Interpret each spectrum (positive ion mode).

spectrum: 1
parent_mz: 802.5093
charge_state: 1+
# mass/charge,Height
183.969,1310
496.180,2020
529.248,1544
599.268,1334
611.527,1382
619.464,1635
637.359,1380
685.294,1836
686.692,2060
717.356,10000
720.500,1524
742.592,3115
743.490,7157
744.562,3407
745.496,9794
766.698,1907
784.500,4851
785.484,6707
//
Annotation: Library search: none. Formula: undetermined. Losses from the precursor: NH3 to 785.484, H2O to 784.500. tR 10.7 min.

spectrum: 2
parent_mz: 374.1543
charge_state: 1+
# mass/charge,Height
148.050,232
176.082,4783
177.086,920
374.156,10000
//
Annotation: [M+H]+ of C19H22ClN5O, probably Trazodone, O=c1n(CCCN2CCN(c3cccc(Cl)c3)CC2)nc2ccccn12. Class: Diazinanes. The selected precursor is its M+2 isotope peak. tR 3.8 min.

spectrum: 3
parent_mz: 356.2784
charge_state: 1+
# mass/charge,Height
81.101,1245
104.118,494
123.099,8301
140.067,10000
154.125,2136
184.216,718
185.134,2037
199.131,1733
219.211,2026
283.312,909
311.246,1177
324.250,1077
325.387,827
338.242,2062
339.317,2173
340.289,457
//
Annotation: Ion formula probably C20H38NO4+. Much of the strong signal is not assigned to this ion. tR 2.5 min.

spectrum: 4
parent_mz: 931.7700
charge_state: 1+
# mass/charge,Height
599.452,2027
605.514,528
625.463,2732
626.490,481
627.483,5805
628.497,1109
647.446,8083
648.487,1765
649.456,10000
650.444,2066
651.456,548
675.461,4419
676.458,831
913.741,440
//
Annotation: The ion is C59H104NaO6+. This scan alone may not settle the call. tR 27.8 min.

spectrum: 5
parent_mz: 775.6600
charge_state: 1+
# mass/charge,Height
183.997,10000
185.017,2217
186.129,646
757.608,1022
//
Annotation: Ion formula probably C44H90N2O6P+. The selected precursor is its M+2 isotope peak. tR 22.5 min.

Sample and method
Acquired on: LTQ Velos ETD
Study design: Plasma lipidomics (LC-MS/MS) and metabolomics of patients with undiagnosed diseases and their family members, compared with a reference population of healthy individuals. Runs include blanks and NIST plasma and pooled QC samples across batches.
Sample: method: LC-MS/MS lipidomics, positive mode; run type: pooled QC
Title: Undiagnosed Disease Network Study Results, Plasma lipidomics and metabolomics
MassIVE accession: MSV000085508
